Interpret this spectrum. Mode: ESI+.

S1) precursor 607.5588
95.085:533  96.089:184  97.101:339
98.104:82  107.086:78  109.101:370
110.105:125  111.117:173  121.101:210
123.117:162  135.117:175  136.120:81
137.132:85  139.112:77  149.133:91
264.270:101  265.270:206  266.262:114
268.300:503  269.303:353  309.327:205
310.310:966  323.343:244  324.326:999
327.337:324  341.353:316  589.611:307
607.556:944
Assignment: Low-mass fragments fit 149.133 C11H17+, 139.112 C9H15O+, 137.132 C10H17+, 135.117 C10H15+, 123.117 C9H15+, 121.101 C9H13+, 111.117 C8H15+, 109.101 C8H13+, 107.086 C8H11+, 97.101 C7H13+, 95.085 C7H11+. RT = 3829 s

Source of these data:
Sample origin: Homo sapiens
Mass spectrometer: LTQ Orbitrap Velos
Time: 3 hours
Method: lipidomics, positive mode
Material: Calu-3 2B4 cells
Treatment: MERS-CoV delta4b mutant infection
Data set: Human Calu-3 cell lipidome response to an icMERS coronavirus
